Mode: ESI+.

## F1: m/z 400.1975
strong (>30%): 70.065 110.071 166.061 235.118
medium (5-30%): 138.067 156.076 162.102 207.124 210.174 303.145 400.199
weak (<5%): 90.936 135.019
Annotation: Likely O=C(O)C(Cc1ccccc1)NC(=O)C(Cc1cnc[nH]1)NC(=O)C1CCCN1 or a close isomer (C20H25N5O4, [M+H]+). Retention time: 3.0 min.
Assigned peaks: 400.199 C20H26N5O4+ (precursor) | 303.145 C15H19N4O3+ (C5H7NO lost) | 235.118 C11H15N4O2+ (C9H11NO2 lost) | 207.124 C10H15N4O+ (C10H11NO3 lost) | 166.061 C7H8N3O2+ | 162.102 C9H12N3+ | 156.076 C6H10N3O2+ | 110.071 C5H8N3+ | 70.065 C4H8N+
Possible structures for C20H25N5O4 [M+H]+ (probability): O=C(O)C(Cc1ccccc1)NC(=O)C(Cc1cnc[nH]1)NC(=O)C1CCCN1 (0.79) | something else (0.21)

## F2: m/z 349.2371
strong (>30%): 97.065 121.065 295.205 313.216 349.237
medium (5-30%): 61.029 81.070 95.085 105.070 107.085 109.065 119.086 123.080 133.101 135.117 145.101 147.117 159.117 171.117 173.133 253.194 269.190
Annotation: [M+H]+ of C21H32O4; best candidate, uncertain: 20beta-dihydrocorticosterone, CC12CCC(=O)C=C1CCC1C2C(O)CC2(C)C(C(O)CO)CCC12. Retention time: 3.9 min.
Assigned peaks: 349.237 C21H33O4+ (precursor) | 313.216 C21H29O2+ (2 H2O lost) | 295.205 C21H27O+ (3 H2O lost) | 269.190 C19H25O+ (C2H8O3 lost) | 253.194 C19H25+ (C2H8O4 lost) | 173.133 C13H17+ (C8H16O4 lost) | 171.117 C13H15+ (C8H18O4 lost) | 159.117 C12H15+ (C9H18O4 lost) | 147.117 C11H15+ | 145.101 C11H13+ | 135.117 C10H15+ | 133.101 C10H13+ | 123.080 C8H11O+ | 121.065 C8H9O+ | 119.086 C9H11+ | 109.065 C7H9O+ | 107.085 C8H11+ | 105.070 C8H9+ | 97.065 C6H9O+ | 95.085 C7H11+ | 81.070 C6H9+ | 61.029 C2H5O2+
Possible structures for C21H32O4 [M+H]+ (probability): 20beta-dihydrocorticosterone, CC12CCC(=O)C=C1CCC1C2C(O)CC2(C)C(C(O)CO)CCC12 (0.52) | CC12CCC3C(CCC4=CC(=O)CC(O)C43C)C1CCC2C(O)CO (0.05) | something else (0.43)

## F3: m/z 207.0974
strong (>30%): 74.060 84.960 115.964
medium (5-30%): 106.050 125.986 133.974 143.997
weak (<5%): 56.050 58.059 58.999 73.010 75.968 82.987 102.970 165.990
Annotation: C7H15N2O5+; most likely C7H14N2O5 as [M+H]+. No structure assigned. Some main peaks are unassigned, so the spectrum may be mixed. Retention time: 4.1 min.

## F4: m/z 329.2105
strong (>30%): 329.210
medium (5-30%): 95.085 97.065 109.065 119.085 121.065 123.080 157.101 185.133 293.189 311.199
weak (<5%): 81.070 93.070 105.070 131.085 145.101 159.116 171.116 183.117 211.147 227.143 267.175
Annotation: C21H29O3+; most likely C21H28O3 as [M+H]+. No structure assigned. Retention time: 4.3 min.
Assigned peaks: 329.210 C21H29O3+ (precursor) | 293.189 C21H25O+ (2 H2O lost) | 267.175 C19H23O+ (C2H6O2 lost) | 227.143 C16H19O+ (C5H10O2 lost) | 211.147 C16H19+ (C5H10O3 lost) | 185.133 C14H17+ (C7H12O3 lost) | 183.117 C14H15+ (C7H14O3 lost) | 171.116 C13H15+ (C8H14O3 lost) | 159.116 C12H15+ (C9H14O3 lost) | 157.101 C12H13+ (C9H16O3 lost) | 145.101 C11H13+ (C10H16O3 lost) | 131.085 C10H11+ (C11H18O3 lost) | 123.080 C8H11O+ | 121.065 C8H9O+ | 119.085 C9H11+ | 109.065 C7H9O+ | 105.070 C8H9+ | 97.065 C6H9O+ | 95.085 C7H11+ | 93.070 C7H9+ | 81.070 C6H9+
Possible structures (probability): CC12CC(O)C3C(CCC4=CC(=O)CCC43C)C1CC=C2C=CO as [M+H]+ (0.06) | Corticosterone, CC12CCC(=O)C=C1CCC1C2C(O)CC2(C)C(C(=O)CO)CCC12 as [M+H-H2O]+ (0.05) | CC12CCC(=O)C=C1CCC1C2C=CC2(C)C(C(=O)CO)CCC12 as [M+H]+ (0.04) | CC=C1C(=O)CC2C3CCC4=CC(=O)CCC4(C)C3C(O)CC12C as [M+H]+ (0.03) | something else (0.82)

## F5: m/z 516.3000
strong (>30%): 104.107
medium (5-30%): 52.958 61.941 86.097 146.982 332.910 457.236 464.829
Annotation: By mass alone: 104.107 C5H14NO+, 86.097 C5H12N+. Possible markers: 104.107 (choline). Formula candidates: C22H46NO12+, score 0.16. Retention time: 5.8 min.

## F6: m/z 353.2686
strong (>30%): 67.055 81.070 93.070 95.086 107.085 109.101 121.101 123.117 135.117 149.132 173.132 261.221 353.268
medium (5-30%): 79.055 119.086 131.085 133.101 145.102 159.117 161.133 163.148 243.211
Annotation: A weak lead: MG 18:3, C21H36O4, [M+H]+. Retention time: 7.0 min.
Assigned peaks: 353.268 C21H37O4+ (precursor) | 261.221 C18H29O+ (C3H8O3 lost) | 243.211 C18H27+ (C3H10O4 lost) | 173.132 C13H17+ (C8H20O4 lost) | 163.148 C12H19+ (C9H18O4 lost) | 161.133 C12H17+ (C9H20O4 lost) | 159.117 C12H15+ (C9H22O4 lost) | 149.132 C11H17+ | 145.102 C11H13+ | 135.117 C10H15+ | 133.101 C10H13+ | 131.085 C10H11+ | 123.117 C9H15+ | 121.101 C9H13+ | 119.086 C9H11+ | 109.101 C8H13+ | 107.085 C8H11+ | 95.086 C7H11+ | 93.070 C7H9+ | 81.070 C6H9+ | 79.055 C6H7+ | 67.055 C5H7+

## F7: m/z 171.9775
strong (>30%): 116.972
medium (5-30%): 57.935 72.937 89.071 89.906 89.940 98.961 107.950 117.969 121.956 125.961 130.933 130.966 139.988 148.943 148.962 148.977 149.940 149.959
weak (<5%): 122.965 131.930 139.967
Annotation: Reads as inorganic or metal-containing ion. Retention time: 11.8 min.

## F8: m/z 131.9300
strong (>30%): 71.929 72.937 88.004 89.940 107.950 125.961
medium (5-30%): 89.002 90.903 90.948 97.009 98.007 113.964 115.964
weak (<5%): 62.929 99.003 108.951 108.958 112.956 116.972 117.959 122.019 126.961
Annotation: Reads as inorganic or metal-containing ion. Retention time: 12.0 min.

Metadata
Organism or sample type: Mus musculus
Mass spectrometer: Q Exactive
Study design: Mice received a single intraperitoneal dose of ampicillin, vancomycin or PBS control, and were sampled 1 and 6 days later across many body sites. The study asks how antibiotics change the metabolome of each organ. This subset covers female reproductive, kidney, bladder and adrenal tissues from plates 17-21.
Material: adrenal gland
Sex: female
Method: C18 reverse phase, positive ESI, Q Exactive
Extract: methanol-water (1:1)
Study: ABX 3D Mouse Plates 17-21
